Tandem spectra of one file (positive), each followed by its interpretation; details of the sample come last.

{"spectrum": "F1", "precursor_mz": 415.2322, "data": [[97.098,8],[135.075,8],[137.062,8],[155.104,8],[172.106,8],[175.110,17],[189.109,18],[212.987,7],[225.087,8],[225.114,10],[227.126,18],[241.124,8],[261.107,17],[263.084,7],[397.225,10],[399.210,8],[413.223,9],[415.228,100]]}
Best ion formula, uncertain: C21H35O8+. Possibly formed in the source. Elutes at 4.4 min.

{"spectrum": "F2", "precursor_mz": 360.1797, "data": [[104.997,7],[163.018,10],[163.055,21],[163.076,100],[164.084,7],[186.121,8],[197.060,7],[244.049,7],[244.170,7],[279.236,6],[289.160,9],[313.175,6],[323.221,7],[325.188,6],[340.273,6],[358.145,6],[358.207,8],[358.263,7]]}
[M+NH4]+ of C20H22O5; a weak lead is Di(propylene glycol) dibenzoate, CC(COCC(C)OC(=O)c1ccccc1)OC(=O)c1ccccc1 or something close to it. A better scan would help confirm this. Elutes at 4.4 min.
Possible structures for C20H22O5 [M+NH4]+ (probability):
- Di(propylene glycol) dibenzoate, CC(COCC(C)OC(=O)c1ccccc1)OC(=O)c1ccccc1, p=0.26
- 2-(2-benzoyloxypropoxy)propyl benzoate, CC(COC(=O)c1ccccc1)OCC(C)OC(=O)c1ccccc1, p=0.09
- 2-(1-benzoyloxypropan-2-yloxy)propyl benzoate, CC(COC(=O)c1ccccc1)OC(C)COC(=O)c1ccccc1, p=0.08
- 3-(3-benzoyloxypropoxy)propyl benzoate, O=C(OCCCOCCCOC(=O)c1ccccc1)c1ccccc1, p=0.06
- something else, p=0.51

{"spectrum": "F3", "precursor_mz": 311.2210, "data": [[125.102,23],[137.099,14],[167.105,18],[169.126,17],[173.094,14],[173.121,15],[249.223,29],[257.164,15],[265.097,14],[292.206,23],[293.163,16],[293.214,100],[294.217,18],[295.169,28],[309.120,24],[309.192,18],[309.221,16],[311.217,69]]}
Tentative formulas, best first: C18H31O4+, score 0.22. Elutes at 4.4 min.

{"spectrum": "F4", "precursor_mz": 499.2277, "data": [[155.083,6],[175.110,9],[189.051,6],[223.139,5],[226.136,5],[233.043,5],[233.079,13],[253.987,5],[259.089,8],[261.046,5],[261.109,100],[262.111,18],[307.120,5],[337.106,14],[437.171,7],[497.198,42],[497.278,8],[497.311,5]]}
Best ion formula, uncertain: C26H36NaO8+. A better scan would help confirm this. Elutes at 4.4 min.

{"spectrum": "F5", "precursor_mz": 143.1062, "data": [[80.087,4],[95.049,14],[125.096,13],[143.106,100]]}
Fragments: 125.096 C8H13O+, 95.049 C6H7O+. Likely formula C8H14O2 ([M+H]+, ion C8H15O2+). Elutes at 4.4 min.
Possible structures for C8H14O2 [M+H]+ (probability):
- 3-hydroxy-2,2,3-trimethylcyclopentan-1-one, CC1(O)CCC(=O)C1(C)C, p=0.28
- 2-ethyl-2-methyloxan-3-one, CCC1(C)OCCCC1=O, p=0.08
- bicyclo[2.2.2]octane-1,4-diol, OC12CCC(O)(CC1)CC2, p=0.06
- something else, p=0.58

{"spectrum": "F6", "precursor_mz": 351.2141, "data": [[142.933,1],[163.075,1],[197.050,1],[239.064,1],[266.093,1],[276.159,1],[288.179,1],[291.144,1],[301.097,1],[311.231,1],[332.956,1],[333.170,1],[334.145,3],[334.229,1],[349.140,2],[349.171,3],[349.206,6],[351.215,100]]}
Best ion formula, uncertain: C20H31O5+. A better scan would help confirm this. Elutes at 4.4 min.

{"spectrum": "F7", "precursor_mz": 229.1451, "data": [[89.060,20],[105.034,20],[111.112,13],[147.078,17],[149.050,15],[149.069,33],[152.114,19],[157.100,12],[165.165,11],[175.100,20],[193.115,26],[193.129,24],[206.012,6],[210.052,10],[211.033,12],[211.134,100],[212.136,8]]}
The ion is C12H21O4+. A better scan would help confirm this. Some main peaks are unassigned, so the spectrum may be mixed. Elutes at 4.4 min.

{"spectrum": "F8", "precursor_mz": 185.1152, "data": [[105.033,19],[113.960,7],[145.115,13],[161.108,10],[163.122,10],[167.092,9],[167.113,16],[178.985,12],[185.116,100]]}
Best ion formula, uncertain: C10H17O3+. A better scan would help confirm this. Elutes at 4.4 min.

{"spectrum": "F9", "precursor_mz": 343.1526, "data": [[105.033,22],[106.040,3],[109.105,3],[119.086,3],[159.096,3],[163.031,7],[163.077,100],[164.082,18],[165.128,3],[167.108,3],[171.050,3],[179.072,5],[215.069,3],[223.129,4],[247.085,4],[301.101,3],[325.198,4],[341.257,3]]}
The ion is C20H23O5+. A better scan would help confirm this. Some main peaks are unassigned, so the spectrum may be mixed. Elutes at 4.5 min.

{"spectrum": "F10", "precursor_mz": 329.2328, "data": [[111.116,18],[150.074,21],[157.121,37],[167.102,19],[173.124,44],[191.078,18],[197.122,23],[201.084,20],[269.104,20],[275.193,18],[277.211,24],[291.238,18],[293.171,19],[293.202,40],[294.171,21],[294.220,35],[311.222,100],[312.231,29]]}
Best ion formula, uncertain: C18H33O5+. A better scan would help confirm this. Some main peaks are unassigned, so the spectrum may be mixed. Elutes at 4.5 min.

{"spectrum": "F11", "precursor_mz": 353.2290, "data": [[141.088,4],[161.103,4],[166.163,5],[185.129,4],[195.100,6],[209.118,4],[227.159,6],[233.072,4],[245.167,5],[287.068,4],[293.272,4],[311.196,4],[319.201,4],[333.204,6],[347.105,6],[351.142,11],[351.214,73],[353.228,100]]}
Best ion formula, uncertain: C20H33O5+. A better scan would help confirm this. Elutes at 4.5 min.

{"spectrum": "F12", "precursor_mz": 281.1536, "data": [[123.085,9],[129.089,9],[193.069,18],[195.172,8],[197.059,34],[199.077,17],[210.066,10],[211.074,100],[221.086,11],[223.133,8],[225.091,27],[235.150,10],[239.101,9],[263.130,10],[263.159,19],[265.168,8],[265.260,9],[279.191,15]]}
Tentative formulas, best first: C19H21O2+, score 0.85. Assuming C19H21O2+: fragment formulas: 225.091 C15H13O2+, 211.074 C14H11O2+, 199.077 C13H11O2+, 197.059 C13H9O2+. Neutral losses: CH2O2 to 235.150, C4H8 to 225.091. Elutes at 4.5 min.

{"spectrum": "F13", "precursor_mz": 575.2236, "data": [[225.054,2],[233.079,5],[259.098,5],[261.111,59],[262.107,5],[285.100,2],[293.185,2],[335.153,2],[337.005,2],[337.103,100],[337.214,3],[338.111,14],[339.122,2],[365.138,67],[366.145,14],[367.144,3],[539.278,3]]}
Assigned ions: 337.103 C18H18NaO5+, 259.098 C15H15O4+. Likely formula C31H36O9 ([M+Na]+, ion C31H36NaO9+). Elutes at 4.5 min.

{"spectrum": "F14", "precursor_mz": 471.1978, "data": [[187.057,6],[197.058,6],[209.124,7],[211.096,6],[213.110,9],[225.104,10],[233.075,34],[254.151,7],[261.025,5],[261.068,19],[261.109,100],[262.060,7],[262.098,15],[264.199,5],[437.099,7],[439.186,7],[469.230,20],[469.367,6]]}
Likely formula C24H32O8 ([M+Na]+, ion C24H32NaO8+). A better scan would help confirm this. Elutes at 4.5 min.

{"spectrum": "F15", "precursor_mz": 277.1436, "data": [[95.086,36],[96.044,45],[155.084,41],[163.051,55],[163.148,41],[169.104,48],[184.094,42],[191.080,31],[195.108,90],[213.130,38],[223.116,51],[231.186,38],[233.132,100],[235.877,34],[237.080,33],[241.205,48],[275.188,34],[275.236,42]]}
Neutral losses: CH2O2 + H2O to 213.130. By mass alone: 95.086 C7H11+. Elutes at 4.6 min.

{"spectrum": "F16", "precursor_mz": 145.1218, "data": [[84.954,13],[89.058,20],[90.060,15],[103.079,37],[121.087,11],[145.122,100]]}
Likely formula C8H16O2 ([M+H]+, ion C8H17O2+). Elutes at 4.6 min.

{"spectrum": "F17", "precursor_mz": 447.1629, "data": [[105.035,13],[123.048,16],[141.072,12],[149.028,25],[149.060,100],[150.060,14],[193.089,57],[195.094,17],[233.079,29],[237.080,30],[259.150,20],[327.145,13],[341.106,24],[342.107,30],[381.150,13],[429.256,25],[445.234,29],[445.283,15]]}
The ion is C23H27O9+. A better scan would help confirm this. Elutes at 4.6 min.

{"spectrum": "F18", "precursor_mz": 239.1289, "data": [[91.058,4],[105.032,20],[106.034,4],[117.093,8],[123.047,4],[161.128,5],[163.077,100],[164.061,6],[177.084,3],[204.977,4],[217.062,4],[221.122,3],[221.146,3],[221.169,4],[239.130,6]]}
Likely formula C13H18O4 ([M+H]+, ion C13H19O4+). Likely class: Benzene and substituted derivatives. A better scan would help confirm this. Elutes at 4.6 min.
Possible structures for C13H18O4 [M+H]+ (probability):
- 1-(2-hydroxypropoxy)propan-2-yl benzoate, CC(O)COCC(C)OC(=O)c1ccccc1, p=0.17
- 1-(1-hydroxypropan-2-yloxy)propan-2-yl benzoate, CC(CO)OCC(C)OC(=O)c1ccccc1, p=0.08
- 2-(2-hydroxypropoxy)propyl benzoate, CC(O)COC(C)COC(=O)c1ccccc1, p=0.08
- 3-(3-hydroxypropoxy)propyl benzoate, O=C(OCCCOCCCO)c1ccccc1, p=0.05
- 2-(1-hydroxypropan-2-yloxy)propyl benzoate, CC(CO)OC(C)COC(=O)c1ccccc1, p=0.04
- something else, p=0.58

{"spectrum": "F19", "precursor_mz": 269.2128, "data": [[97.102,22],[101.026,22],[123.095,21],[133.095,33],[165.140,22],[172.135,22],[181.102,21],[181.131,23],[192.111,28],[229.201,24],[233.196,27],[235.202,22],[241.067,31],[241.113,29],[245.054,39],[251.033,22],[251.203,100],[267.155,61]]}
Neutral losses: H2O to 251.203. By mass alone: 97.102 C7H13+. Elutes at 4.6 min.

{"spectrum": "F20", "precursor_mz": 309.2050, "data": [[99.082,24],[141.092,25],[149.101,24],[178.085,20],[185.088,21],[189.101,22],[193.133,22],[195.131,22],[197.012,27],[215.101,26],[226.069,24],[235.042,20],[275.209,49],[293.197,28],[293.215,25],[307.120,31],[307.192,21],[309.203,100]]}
Best ion formula, uncertain: C18H29O4+. A better scan would help confirm this. Some main peaks are unassigned, so the spectrum may be mixed. Elutes at 4.6 min.

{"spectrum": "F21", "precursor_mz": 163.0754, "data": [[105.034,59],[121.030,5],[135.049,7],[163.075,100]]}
Fragment formulas: 121.030 C7H5O2+, 105.034 C7H5O+. Likely formula C10H10O2 ([M+H]+, ion C10H11O2+). Elutes at 4.6 min.
Possible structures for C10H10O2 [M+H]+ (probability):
- Benzoylacetone, CC(=O)CC(=O)c1ccccc1, p=0.30
- Allyl benzoate, C=CCOC(=O)c1ccccc1, p=0.09
- 5-ethoxy-2-benzofuran, CCOc1ccc2cocc2c1, p=0.07
- something else, p=0.54

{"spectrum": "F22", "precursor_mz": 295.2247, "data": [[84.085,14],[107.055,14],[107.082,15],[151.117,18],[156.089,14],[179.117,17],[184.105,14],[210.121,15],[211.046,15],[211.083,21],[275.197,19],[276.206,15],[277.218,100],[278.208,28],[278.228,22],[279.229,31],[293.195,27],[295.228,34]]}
Best ion formula, uncertain: C18H31O3+. Some main peaks are unassigned, so the spectrum may be mixed. Elutes at 4.6 min.

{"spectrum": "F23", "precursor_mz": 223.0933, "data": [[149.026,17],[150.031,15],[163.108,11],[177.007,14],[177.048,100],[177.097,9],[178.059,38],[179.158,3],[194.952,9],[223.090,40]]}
Best ion formula, uncertain: C12H15O4+. A better scan would help confirm this. Some main peaks are unassigned, so the spectrum may be mixed. Elutes at 4.7 min.

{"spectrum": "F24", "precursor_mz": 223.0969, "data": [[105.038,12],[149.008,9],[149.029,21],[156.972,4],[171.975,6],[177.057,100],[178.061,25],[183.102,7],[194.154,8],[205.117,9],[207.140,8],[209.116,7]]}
The ion is C12H15O4+. A better scan would help confirm this. Some main peaks are unassigned, so the spectrum may be mixed. Elutes at 4.7 min.

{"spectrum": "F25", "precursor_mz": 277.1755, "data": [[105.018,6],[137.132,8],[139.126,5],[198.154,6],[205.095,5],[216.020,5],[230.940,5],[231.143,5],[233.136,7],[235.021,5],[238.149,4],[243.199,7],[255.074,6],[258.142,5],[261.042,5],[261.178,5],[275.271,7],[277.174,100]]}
Best ion formula, uncertain: C15H26NaO3+. A better scan would help confirm this. Elutes at 4.7 min.

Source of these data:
Sample origin: Homo sapiens
MS platform: maXis
Study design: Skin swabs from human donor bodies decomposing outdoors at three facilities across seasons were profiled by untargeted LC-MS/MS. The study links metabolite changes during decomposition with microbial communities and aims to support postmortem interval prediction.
Sample: extract: 80% methanol; treatment: decomposition of donor body outdoors; material: skin swab; method: reverse phase C18, positive ESI, maXis II; clinical group: deceased
Title: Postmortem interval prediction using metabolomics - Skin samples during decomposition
